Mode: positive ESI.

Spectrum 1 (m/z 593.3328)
90.095; 3
123.118; 3
136.018; 4
155.986; 3
162.032; 3
164.018; 3
171.791; 3
211.856; 4
250.086; 3
280.048; 3
285.160; 5 [C17H21N2O2+]
299.176; 6 [C18H23N2O2+]
300.180; 16 [C15H26NO5+]
343.165; 37 [C19H23N2O4+]
344.172; 100 [C19H24N2O4+•]
364.377; 4
466.450; 3
468.254; 6 [C31H34NO3+]
593.336; 13 [C33H45N4O6+ (precursor)]
Annotation?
Ion C33H45N4O6+, likely [M+H]+ of C33H44N4O6; structure open. Class: Tetrapyrroles and derivatives. Estimated probability 0.70. RT = 4.0 min.
Structure candidates for C33H44N4O6 [M+H]+, most likely first: CCC1=C(C)C(Cc2[nH]c(C=C3N=C(CC4NC(=O)C(C)C4CC)C(C)=C3CCC(=O)O)c(CCC(=O)O)c2C)NC1=O (in silico), p=17% | something else, p=83%

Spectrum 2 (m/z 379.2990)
54.061; 6
81.070; 10 [C6H9+]
95.086; 10 [C7H11+]
107.086; 13 [C8H11+]
109.101; 18 [C8H13+]
121.122; 7
133.102; 9 [C10H13+]
143.086; 12 [C11H11+]
145.101; 12 [C11H13+]
159.116; 7 [C12H15+]
199.147; 10 [C15H19+]
225.164; 7 [C17H21+]
227.842; 8
299.125; 10
379.300; 100 [C27H39O+ (precursor)]
Annotation?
Ion formula probably C27H39O+. Estimated probability 0.76. RT = 4.0 min.
Structure candidates, most likely first: C=C1C(=CC=C2CCCC3(C)C2CCC3C(C)CC#CC=O)CC(C)CC1C as [M+H]+, p=13% | 16-Dehydroepicalcitriol, C=C1C(=CC=C2CCCC3(C)C(C(C)CCCC(C)(C)O)=CCC23)CC(O)CC1O as [M+H-2H2O]+, p=4% | something else, p=83%

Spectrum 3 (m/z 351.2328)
81.070; 8 [C6H9+]
93.070; 9 [C7H9+]
95.086; 9 [C7H11+]
105.070; 9 [C8H9+]
119.086; 8 [C9H11+]
157.102; 9 [C12H13+]
171.117; 8 [C13H15+]
183.117; 10 [C14H15+]
195.117; 8 [C15H15+]
209.132; 72 [C16H17+]
210.136; 8
223.148; 24 [C17H19+]
227.143; 26 [C16H19O+]
235.149; 9 [C18H19+]
250.172; 9 [C19H22+•]
273.164; 8 [C21H21+ (loss of C3H10O2)]
285.185; 9 [C19H25O2+ (loss of C5H6)]
293.191; 8 [C21H25O+ (loss of C3H6O)]
315.209; 23
333.221; 53 [C24H29O+ (loss of H2O)]
334.225; 10
351.233; 100 [C24H31O2+ (precursor)]
Annotation?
Ion formula probably C24H31O2+. Estimated probability 0.73. RT = 4.0 min

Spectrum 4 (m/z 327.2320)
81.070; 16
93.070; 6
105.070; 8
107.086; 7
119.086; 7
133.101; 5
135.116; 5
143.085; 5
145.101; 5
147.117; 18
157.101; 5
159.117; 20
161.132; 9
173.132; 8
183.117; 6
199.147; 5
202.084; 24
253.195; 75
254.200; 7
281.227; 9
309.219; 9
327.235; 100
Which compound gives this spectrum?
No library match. No formula scored well. Precursor loses CH2O2 to 281.227. By mass alone: 161.132 C12H17+, 159.117 C12H15+, 157.101 C12H13+, 147.117 C11H15+, 145.101 C11H13+, 143.085 C11H11+, 133.101 C10H13+, 119.086 C9H11+, 107.086 C8H11+, 105.070 C8H9+, 93.070 C7H9+, 81.070 C6H9+. RT = 4.0 min

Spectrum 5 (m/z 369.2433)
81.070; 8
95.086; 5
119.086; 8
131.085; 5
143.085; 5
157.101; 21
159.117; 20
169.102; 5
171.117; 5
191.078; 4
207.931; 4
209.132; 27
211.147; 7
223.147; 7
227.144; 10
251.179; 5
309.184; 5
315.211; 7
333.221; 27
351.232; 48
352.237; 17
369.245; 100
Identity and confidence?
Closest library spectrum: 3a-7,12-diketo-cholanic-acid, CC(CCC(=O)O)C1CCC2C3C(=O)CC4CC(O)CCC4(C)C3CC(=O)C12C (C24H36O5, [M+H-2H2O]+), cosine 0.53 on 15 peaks; too weak to name it. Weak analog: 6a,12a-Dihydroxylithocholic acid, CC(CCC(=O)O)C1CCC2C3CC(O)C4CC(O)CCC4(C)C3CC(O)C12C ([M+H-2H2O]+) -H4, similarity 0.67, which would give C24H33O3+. Ranked ion formulas (unconfirmed): C24H33O3+ 0.84. Assuming C24H33O3+: peaks explained: 351.232 C24H31O2+, 333.221 C24H29O+, 315.211 C24H27+, 251.179 C19H23+, 209.132 C16H17+, 171.117 C13H15+, 169.102 C13H13+, 159.117 C12H15+, 157.101 C12H13+, 143.085 C11H11+, 131.085 C10H11+, 119.086 C9H11+, 95.086 C7H11+, 81.070 C6H9+. Precursor loses H2O to 351.232, 3 H2O to 315.211. RT = 4.0 min

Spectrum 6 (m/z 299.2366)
93.070; 6 [C7H9+]
95.086; 19 [C7H11+]
105.070; 10 [C8H9+]
107.049; 22 [C7H7O+]
107.086; 6 [C8H11+]
119.086; 6 [C9H11+]
121.101; 7 [C9H13+]
131.086; 7 [C10H11+]
133.065; 6 [C9H9O+]
133.102; 8 [C10H13+]
135.117; 16 [C10H15+]
145.101; 9 [C11H13+]
159.117; 23 [C12H15+]
161.133; 10 [C12H17+]
173.132; 7 [C13H17+]
185.132; 7 [C14H17+]
187.148; 9 [C14H19+]
225.165; 7 [C17H21+ (loss of C4H10O)]
253.195; 8 [C19H25+ (loss of C2H6O)]
281.225; 49
282.229; 7
299.236; 100 [C21H31O+ (precursor)]
Annotation?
The ion is C21H31O+. Class: Steroids and steroid derivatives. Estimated probability 1.00. RT = 4.1 min.
Structure candidates, most likely first: 5beta-pregnan-3,20-dione, CC(=O)C1CCC2C3CCC4CC(=O)CCC4(C)C3CCC12C as [M+H-H2O]+, p=14% | C=CC1CCC2(C)C(=CCC3C4CCC(=O)C4(C)CCC32)C1 as [M+H]+, p=6% | C=C1CC2C3CC=C4CC(C)CCC4(C)C3CCC2(C)C1=O as [M+H]+, p=4% | CC12CCC3C(CCC4CCCCC43C)C1C=CC2=CC=O as [M+H]+, p=4% | CC1=CC2=CCC3C(CCC4(C)C(C=O)CCC34)C2(C)CC1 as [M+H]+, p=4% | something else, p=68%

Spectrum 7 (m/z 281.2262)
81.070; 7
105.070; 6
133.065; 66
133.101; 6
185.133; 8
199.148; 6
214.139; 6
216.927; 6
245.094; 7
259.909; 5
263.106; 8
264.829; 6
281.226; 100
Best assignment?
The ion is C21H29+. A better scan would help confirm this. RT = 4.1 min

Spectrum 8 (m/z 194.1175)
58.066; 20 [C3H8N+]
71.952; 21
107.049; 3 [C7H7O+ (loss of C4H9NO)]
111.968; 6
112.978; 7
130.989; 7
135.044; 66 [C8H7O2+ (loss of C3H9N)]
136.047; 4
194.118; 100 [C11H16NO2+ (precursor)]
What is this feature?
Ion C11H16NO2+, likely [M]+ of C11H16NO2; structure open. Estimated probability 0.81. RT = 4.1 min.
Structure candidates for C11H16NO2 [M]+, most likely first: (4-carboxyphenyl)methyl-trimethylazanium, C[N+](C)(C)Cc1ccc(C(=O)O)cc1, p=48% | (3-carboxyphenyl)methyl-trimethylazanium, C[N+](C)(C)Cc1cccc(C(=O)O)c1, p=3% | something else, p=49%

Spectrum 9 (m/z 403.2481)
54.950; 3
81.070; 5 [C6H9+]
93.070; 5 [C7H9+]
95.085; 6 [C7H11+]
119.085; 5 [C9H11+]
135.080; 7 [C9H11O+]
234.206; 5
339.234; 7
349.215; 12 [C24H29O2+ (loss of 3 H2O)]
367.227; 49 [C24H31O3+ (loss of 2 H2O)]
385.238; 44 [C24H33O4+ (loss of H2O)]
386.242; 6
403.248; 100 [C24H35O5+ (precursor)]
What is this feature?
Tentatively Gamabufotalin, CC12CCC(O)CC1CCC1C2C(O)CC2(C)C(c3ccc(=O)oc3)CCC12O or a related isomer (C24H34O5, [M+H]+). Estimated probability 0.66. RT = 4.1 min.
Structure candidates for C24H34O5 [M+H]+, most likely first: Gamabufotalin, CC12CCC(O)CC1CCC1C2C(O)CC2(C)C(c3ccc(=O)oc3)CCC12O, p=40% | Telocinobufagin, CC12CCC(O)CC1(O)CCC1C2CCC2(C)C(c3ccc(=O)oc3)CCC12O, p=16% | CC12CCC(O)CC1CCC1C2(O)CCC2(C)C(c3ccc(=O)oc3)CCC12O, p=6% | Bufogenin B, CC12CCC(O)CC1CCC1C2CCC2(C)C(c3ccc(=O)oc3)C(O)CC12O, p=3% | 12alpha-hydroxybufalin, CC12CCC(O)CC1CCC1C2CC(O)C2(C)C(c3ccc(=O)oc3)CCC12O, p=3% | something else, p=32%

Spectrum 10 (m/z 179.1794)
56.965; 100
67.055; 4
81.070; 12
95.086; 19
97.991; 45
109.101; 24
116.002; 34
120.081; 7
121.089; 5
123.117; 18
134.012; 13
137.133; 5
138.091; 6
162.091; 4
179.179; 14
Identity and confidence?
The ion is C13H23+. Much of the strong signal is not assigned to this ion. RT = 4.1 min

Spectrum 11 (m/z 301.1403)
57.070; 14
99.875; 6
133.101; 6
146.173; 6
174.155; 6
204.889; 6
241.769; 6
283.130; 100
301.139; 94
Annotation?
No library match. Ranked ion formulas (unconfirmed): C16H22NaO4+ 0.10; C11H26O7P+ 0.08. Precursor loses H2O to 283.130. By mass alone: 57.070 C4H9+. RT = 4.1 min

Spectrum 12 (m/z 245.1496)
55.055; 3
57.070; 8 [C4H9+]
61.040; 65
69.070; 60 [C5H9+]
71.086; 16 [C5H11+]
86.096; 7 [C5H12N+]
87.019; 5 [C2H3N2O2+]
87.080; 5 [C5H11O+]
111.117; 33 [C8H15+]
138.128; 3
139.112; 100 [C9H15O+]
140.115; 7
156.138; 18 [C9H18NO+ (loss of C2H3NO3)]
157.122; 20 [C9H17O2+ (loss of C2H4N2O2)]
182.118; 3
184.133; 4
199.144; 10 [C10H19N2O2+ (loss of CH2O2)]
203.127; 3
217.051; 3
227.140; 9 [C11H19N2O3+ (loss of H2O)]
228.048; 3
245.151; 6 [C11H21N2O4+ (precursor)]
Annotation?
[M+H]+ of C11H20N2O4; best candidate, uncertain: 2-(carbamoylcarbamoyl)-2-ethyl-3-methylhexanoic acid, CCCC(C)C(CC)(C(=O)O)C(=O)NC(N)=O. Estimated probability 0.67. RT = 4.2 min.
Structure candidates for C11H20N2O4 [M+H]+, most likely first: 2-(carbamoylcarbamoyl)-2-ethyl-3-methylhexanoic acid, CCCC(C)C(CC)(C(=O)O)C(=O)NC(N)=O, p=67% | something else, p=33%

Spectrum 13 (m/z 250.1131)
69.070; 11 [C5H9+]
134.046; 3
165.023; 3
182.050; 100 [C6H8N5S+ (loss of C5H8)]
194.050; 15 [C7H8N5S+ (loss of C4H8)]
250.112; 42 [C11H16N5S+ (precursor)]
What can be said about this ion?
[M+H]+ of C11H15N5S; best candidate, uncertain: N-(3-methylbut-2-enyl)-2-methylsulfanyl-7H-purin-6-amine, CSc1nc(NCC=C(C)C)c2[nH]cnc2n1. Estimated probability 0.62. RT = 4.2 min.
Structure candidates for C11H15N5S [M+H]+, most likely first: N-(3-methylbut-2-enyl)-2-methylsulfanyl-7H-purin-6-amine, CSc1nc(NCC=C(C)C)c2[nH]cnc2n1, p=62% | something else, p=38%

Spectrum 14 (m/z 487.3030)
58.942; 4
68.099; 4
447.272; 29 [C24H40NaO6+ (loss of C3H4)]
469.293; 22 [C27H42NaO5+ (loss of H2O)]
487.301; 100 [C27H44NaO6+ (precursor)]
What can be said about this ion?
Ion C27H44NaO6+, likely [M+Na]+ of C27H44O6; structure open. Estimated probability 0.77. RT = 4.3 min.
Structure candidates for C27H44O6 [M+Na]+, most likely first: Ecdysone, CC(C(O)CCC(C)(C)O)C1CCC2(O)C3=CC(=O)C4CC(O)C(O)CC4(C)C3CCC12C, p=30% | Ponasterone A, CC(C)CCC(O)C(C)(O)C1CCC2(O)C3=CC(=O)C4CC(O)C(O)CC4(C)C3CCC12C, p=10% | 2-Deoxy-20-hydroxyecdysone, CC(C)(O)CCC(O)C(C)(O)C1CCC2(O)C3=CC(=O)C4CC(O)CCC4(C)C3CCC12C, p=4% | something else, p=56%

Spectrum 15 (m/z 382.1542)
84.000; 3
182.050; 69 [C6H8N5S+]
185.135; 3
194.050; 27 [C7H8N5S+]
250.112; 100 [C11H16N5S+]
251.116; 5
337.075; 6
355.085; 5
382.156; 39 [C16H24N5O4S+ (precursor)]
Identity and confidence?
Likely CSc1nc(NCC=C(C)C)c2ncn(C3OC(CO)C(O)C3O)c2n1 (C16H23N5O4S, [M+H]+). Estimated probability 0.77. RT = 4.3 min.
Structure candidates for C16H23N5O4S [M+H]+, most likely first: CSc1nc(NCC=C(C)C)c2ncn(C3OC(CO)C(O)C3O)c2n1, p=77% | something else, p=23%

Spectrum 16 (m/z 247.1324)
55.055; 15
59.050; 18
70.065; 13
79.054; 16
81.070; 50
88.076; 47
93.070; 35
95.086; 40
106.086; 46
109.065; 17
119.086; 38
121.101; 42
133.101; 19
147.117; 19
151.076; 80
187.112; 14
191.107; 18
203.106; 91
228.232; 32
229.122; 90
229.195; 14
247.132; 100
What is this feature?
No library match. No formula scored well. Precursor loses H2O to 229.122, C2H4O2 to 187.112. By mass alone: 151.076 C9H11O2+, 147.117 C11H15+, 133.101 C10H13+, 121.101 C9H13+, 119.086 C9H11+, 109.065 C7H9O+, 95.086 C7H11+, 93.070 C7H9+, 88.076 C4H10NO+, 81.070 C6H9+, 79.054 C6H7+, 70.065 C4H8N+, 59.050 C3H7O+. RT = 4.3 min

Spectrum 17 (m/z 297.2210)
67.055; 7 [C5H7+]
81.070; 17 [C6H9+]
93.070; 6 [C7H9+]
95.085; 18 [C7H11+]
105.070; 5 [C8H9+]
107.086; 7 [C8H11+]
109.101; 14 [C8H13+]
121.101; 7 [C9H13+]
131.086; 5 [C10H11+]
135.117; 5 [C10H15+]
145.101; 5 [C11H13+]
149.132; 5 [C11H17+]
157.102; 5
159.117; 7 [C12H15+]
161.133; 15 [C12H17+]
173.095; 6
187.149; 12 [C14H19+]
223.149; 4 [C17H19+ (loss of C4H10O)]
232.928; 21
250.939; 7
279.210; 13 [C21H27+ (loss of H2O)]
297.221; 100 [C21H29O+ (precursor)]
Identity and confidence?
The ion is C21H29O+. A better scan would help confirm this. Estimated probability 0.91. RT = 4.4 min.
Structure candidates, most likely first: 16-Dehydropregnenolone, CC(=O)C1=CCC2C3CC=C4CC(O)CCC4(C)C3CCC12C as [M+H-H2O]+, p=11% | CC(=O)C1=CCC2C3=CC=C4CCCCC4(C)C3CCC12C as [M+H]+, p=8% | CC(O)C1CCC2C3C(=O)C=C4CC(O)CCC4(C)C3CCC12C as [M+H-2H2O]+, p=3% | something else, p=78%

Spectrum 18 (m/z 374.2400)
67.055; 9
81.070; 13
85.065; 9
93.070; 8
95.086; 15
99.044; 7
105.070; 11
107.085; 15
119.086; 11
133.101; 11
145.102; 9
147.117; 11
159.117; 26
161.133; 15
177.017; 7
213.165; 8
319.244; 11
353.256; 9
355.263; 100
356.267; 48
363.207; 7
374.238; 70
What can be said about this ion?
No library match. No formula scored well. By mass alone: 161.133 C12H17+, 159.117 C12H15+, 147.117 C11H15+, 133.101 C10H13+, 119.086 C9H11+, 107.085 C8H11+, 105.070 C8H9+, 99.044 C5H7O2+, 95.086 C7H11+, 93.070 C7H9+, 85.065 C5H9O+, 81.070 C6H9+, 67.055 C5H7+. RT = 4.4 min

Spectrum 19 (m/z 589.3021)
282.285; 4
299.139; 16 [C17H19N2O3+]
321.298; 4
333.185; 17 [C23H25O2+]
346.192; 38 [C22H24N3O+]
348.084; 3
348.208; 42 [C22H26N3O+]
349.210; 4
392.196; 16 [C23H26N3O3+]
406.212; 20 [C24H28N3O3+]
406.924; 3
421.236; 17 [C25H31N3O3+•]
464.218; 100 [C26H30N3O5+]
465.225; 52 [C26H31N3O5+•]
466.231; 12
516.903; 3
589.304; 18 [C33H41N4O6+ (precursor)]
Which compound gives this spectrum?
Ion C33H41N4O6+, likely [M+H]+ of C33H40N4O6; structure open. Estimated probability 0.83. RT = 4.4 min.
Structure candidates for C33H40N4O6 [M+H]+, most likely first: CC=C1C(=CC2=NC(=Cc3[nH]c(CC4NC(=O)C(CC)=C4C)c(C)c3CCC(=O)O)C(CCC(=O)O)=C2C)NC(=O)C1C (in silico), p=10% | something else, p=90%

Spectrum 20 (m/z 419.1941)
147.066; 2
148.073; 7 [C7H11NNaO+]
188.068; 10 [C9H11NNaO2+]
221.066; 3
294.110; 50 [C16H17NNaO3+]
295.114; 7
313.152; 100 [C16H22N2NaO3+]
314.155; 8
419.194; 94 [C23H28N2NaO4+ (precursor)]
What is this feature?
Ion formula probably C23H28N2NaO4+. Estimated probability 0.64. RT = 4.5 min

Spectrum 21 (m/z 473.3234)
431.277; 100 [C24H40NaO5+ (loss of C3H6)]
432.280; 76
433.281; 7
473.328; 18 [C27H46NaO5+ (precursor)]
What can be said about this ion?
Tentatively CC(C)OC(=O)CCC(C)C1CCC2C3C(O)CC4CC(O)CCC4(C)C3CC(O)C12C or a related isomer (C27H46O5, [M+Na]+). Estimated probability 0.51. RT = 4.5 min.
Structure candidates for C27H46O5 [M+Na]+, most likely first: CC(C)OC(=O)CCC(C)C1CCC2C3C(O)CC4CC(O)CCC4(C)C3CC(O)C12C, p=21% | CC(C)OC(=O)CCC(C)C1CCC2C3C(O)C(O)C4CC(O)CCC4(C)C3CCC12C, p=20% | CC(C)OC1CC2CC(O)CCC2(C)C2CC(O)C3(C)C(C(C)CCC(=O)O)CCC3C12, p=4% | something else, p=55%

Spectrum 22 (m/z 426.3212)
81.070; 9 [C6H9+]
95.085; 7 [C7H11+]
105.070; 7 [C8H9+]
107.085; 8 [C8H11+]
119.086; 8 [C9H11+]
121.101; 9 [C9H13+]
133.101; 9 [C10H13+]
135.117; 8 [C10H15+]
145.101; 11 [C11H13+]
147.117; 13 [C11H15+]
149.133; 7 [C11H17+]
159.117; 23 [C12H15+]
161.133; 17 [C12H17+]
173.133; 12 [C13H17+]
175.148; 7 [C13H19+]
177.127; 7 [C12H17O+]
213.165; 7
319.243; 12
337.252; 36 [C24H33O+ (loss of H11NO4)]
355.263; 100 [C24H35O2+ (loss of H9NO3)]
356.267; 15
373.275; 34 [C24H37O3+ (loss of 2 H2O + NH3)]
Which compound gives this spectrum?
Likely Muricholic acid, CC(CCC(=O)O)C1CCC2C3C(O)C(O)C4CC(O)CCC4(C)C3CCC12C (C24H40O5, [M+NH4]+). Estimated probability 0.73. RT = 4.5 min.
Structure candidates for C24H40O5 [M+NH4]+, most likely first: Muricholic acid, CC(CCC(=O)O)C1CCC2C3C(O)C(O)C4CC(O)CCC4(C)C3CCC12C, p=73% | CC(CCC(=O)O)C1CCC2C3C(O)CC4CC(O)CCC4(C)C3C(O)CC12C, p=5% | something else, p=22%

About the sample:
Organism or sample type: Rattus
MS platform: Q Exactive
Preparation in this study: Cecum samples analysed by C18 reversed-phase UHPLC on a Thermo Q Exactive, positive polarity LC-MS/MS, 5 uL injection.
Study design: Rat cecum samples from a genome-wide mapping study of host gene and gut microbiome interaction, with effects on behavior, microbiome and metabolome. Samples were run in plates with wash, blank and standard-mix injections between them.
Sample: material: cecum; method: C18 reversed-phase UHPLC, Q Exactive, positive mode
Project: SEED - Rat Cecum
Accession: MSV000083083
